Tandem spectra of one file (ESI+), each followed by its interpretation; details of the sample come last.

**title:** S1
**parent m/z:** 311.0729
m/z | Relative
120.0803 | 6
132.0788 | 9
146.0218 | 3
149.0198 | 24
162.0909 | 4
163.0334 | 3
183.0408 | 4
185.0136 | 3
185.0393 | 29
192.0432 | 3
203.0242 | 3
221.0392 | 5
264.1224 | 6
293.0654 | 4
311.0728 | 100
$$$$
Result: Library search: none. No confident formula. Losses from the precursor: C6H10O5 to 149.0198. Low-mass fragments fit 120.0803 C8H10N+. RT = 28 s

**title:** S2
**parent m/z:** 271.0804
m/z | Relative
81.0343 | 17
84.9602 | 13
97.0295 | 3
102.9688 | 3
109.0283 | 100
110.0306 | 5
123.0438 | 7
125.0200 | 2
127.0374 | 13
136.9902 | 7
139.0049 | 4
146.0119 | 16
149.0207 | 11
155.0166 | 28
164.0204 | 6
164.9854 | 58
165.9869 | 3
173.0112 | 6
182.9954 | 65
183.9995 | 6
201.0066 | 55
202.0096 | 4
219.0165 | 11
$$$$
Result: Best ion formula, uncertain: C12H15O7+. Another ion of the same compound would help confirm this. Some main peaks are unassigned, so the spectrum may be mixed. RT = 32 s

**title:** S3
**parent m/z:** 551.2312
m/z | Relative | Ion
125.0561 | 2 | 
185.0408 | 16 | C6H10NaO5+
287.1089 | 100 | C11H20NaO7+
288.1114 | 14 | 
$$$$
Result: Best ion formula, uncertain: C22H40NaO14+. RT = 100 s

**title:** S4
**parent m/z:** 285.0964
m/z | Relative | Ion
69.0351 | 6 | 
79.0550 | 17 | C6H7+
81.0340 | 7 | C5H5O+
85.0290 | 57 | C4H5O2+
87.0456 | 4 | 
91.0398 | 6 | 
97.0285 | 37 | C5H5O2+
99.0447 | 7 | C5H7O2+
105.0331 | 22 | C7H5O+
109.0283 | 16 | C6H5O2+
115.0386 | 4 | 
123.0440 | 100 | C7H7O2+
124.0458 | 8 | 
127.0384 | 41 | C6H7O3+
145.0472 | 45 | 
163.0606 | 7 | C6H11O5+
$$$$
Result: Likely Benzoyl-beta-D-glucoside, O=C(OC1OC(CO)C(O)C(O)C1O)c1ccccc1 or a close isomer (C13H16O7, [M+H]+). Class: Organooxygen compounds. RT = 128 s.
Ranked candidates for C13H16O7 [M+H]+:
- Benzoyl-beta-D-glucoside, O=C(OC1OC(CO)C(O)C(O)C1O)c1ccccc1 (0.75)
- something else (0.25)

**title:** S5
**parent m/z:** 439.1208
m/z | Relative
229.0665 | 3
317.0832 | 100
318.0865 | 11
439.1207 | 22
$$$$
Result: Tentatively O=C(OC1OC(COC2OCC(O)C(O)C2O)C(O)C(O)C1O)c1ccccc1 or a related isomer (C18H24O11, [M+Na]+). Class: Organooxygen compounds. RT = 156 s.
Ranked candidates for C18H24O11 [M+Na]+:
- O=C(OC1OC(COC2OCC(O)C(O)C2O)C(O)C(O)C1O)c1ccccc1 (0.31)
- Paeonicluside, O=Cc1ccccc1OC1OC(COC2OCC(O)C(O)C2O)C(O)C(O)C1O (0.05)
- O=C(OC1OC(COC2OCC(O)(CO)C2O)C(O)C(O)C1O)c1ccccc1 (in silico) (0.04)
- something else (0.60)

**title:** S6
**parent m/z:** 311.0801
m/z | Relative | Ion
92.0497 | 13 | C6H6N+ (piece *c1ccc(N)cc1)
108.0442 | 40 | C6H6NO+
124.0485 | 2 | 
127.0495 | 5 | C5H7N2O2+
140.0458 | 2 | 
141.0503 | 4 | 
154.0599 | 13 | C6H8N3O2+ (piece *Nc1cc(OC)nc(OC)n1)
155.0681 | 6 | 
156.0107 | 37 | C6H6NO2S+ (piece *S(=O)(=O)c1ccc(N)cc1)
156.0762 | 100 | C6H10N3O2+ (piece *Nc1cc(OC)nc(OC)n1)
157.0495 | 2 | 
157.0797 | 7 | 
173.0579 | 6 | 
218.0242 | 9 | 
230.0801 | 4 | 
245.1032 | 10 | C12H13N4O2+ loss of H2O2S
311.0796 | 13 | precursor
$$$$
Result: [M+H]+ of C12H14N4O4S, probably Sulfadimethoxine, COc1cc(NS(=O)(=O)c2ccc(N)cc2)nc(OC)n1. Class: Benzene and substituted derivatives. RT = 261 s.
Ranked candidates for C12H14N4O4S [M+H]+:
- Sulfadimethoxine, COc1cc(NS(=O)(=O)c2ccc(N)cc2)nc(OC)n1 (0.79)
- sulphamoprine, COc1cc(OC)nc(NS(=O)(=O)c2ccc(N)cc2)n1 (0.09)
- Sulfadoxine, COc1ncnc(NS(=O)(=O)c2ccc(N)cc2)c1OC (0.05)
- something else (0.07)

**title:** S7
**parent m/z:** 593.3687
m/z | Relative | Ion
121.1005 | 7 | C9H13+
145.0520 | 6 | 
147.1155 | 9 | C11H15+
157.0986 | 7 | 
159.1197 | 6 | 
253.1940 | 32 | C19H25+
271.2065 | 100 | C19H27O+
272.2091 | 22 | 
283.2411 | 11 | C21H31+
355.2611 | 17 | C24H35O2+
368.1595 | 6 | 
397.3112 | 8 | C27H41O2+
411.2841 | 5 | 
413.3050 | 44 | C27H41O3+
414.3083 | 13 | 
431.3166 | 33 | C27H43O4+
432.3197 | 10 | 
$$$$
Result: Tentatively CC1C2C(CC3C4CC=C5CC(O)CCC5(C)C4CCC32C)OC12CCC(C)(COC1OC(CO)C(O)C(O)C1O)O2 or a related isomer (C33H52O9, [M+H]+). RT = 294 s

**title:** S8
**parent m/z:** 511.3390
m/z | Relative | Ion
467.3491 | 11 | C29H48NaO3+ loss of CO2
468.3545 | 4 | 
509.3209 | 5 | 
511.3393 | 100 | precursor
$$$$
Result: Tentatively Asiatic Acid, CC1CCC2(C(=O)O)CCC3(C)C(=CCC4C5(C)CC(O)C(O)C(C)(CO)C5CCC43C)C2C1C or a related isomer (C30H48O5, [M+Na]+). Class: Prenol lipids. RT = 365 s.
Ranked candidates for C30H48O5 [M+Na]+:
- Asiatic Acid, CC1CCC2(C(=O)O)CCC3(C)C(=CCC4C5(C)CC(O)C(O)C(C)(CO)C5CCC43C)C2C1C (0.47)
- bayogenin, CC1(C)CCC2(C(=O)O)CCC3(C)C(=CCC4C5(C)CC(O)C(O)C(C)(CO)C5CCC43C)C2C1 (0.19)
- euscaphic acid, CC1CCC2(C(=O)O)CCC3(C)C(=CCC4C5(C)CC(O)C(O)C(C)(C)C5CCC43C)C2C1(C)O (0.14)
- arjunic acid, CC1(C)CCC2(C(=O)O)CCC3(C)C(=CCC4C5(C)CC(O)C(O)C(C)(C)C5CCC43C)C2C1O (0.04)
- Uncargenin C, CC1(C)CCC2(C(=O)O)CCC3(C)C(=CCC4C5(C)CCC(O)C(C)(CO)C5C(O)CC43C)C2C1 (0.03)
- something else (0.13)

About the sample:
Source given for the study: food metagenome
Acquired on: maXis
Study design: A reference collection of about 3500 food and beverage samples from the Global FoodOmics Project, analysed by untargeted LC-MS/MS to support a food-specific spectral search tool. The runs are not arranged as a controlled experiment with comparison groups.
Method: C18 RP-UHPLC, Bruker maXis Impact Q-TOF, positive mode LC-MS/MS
Extract: ethanol
Material: food and beverage
Dataset: Global Foodomics dataset 3500
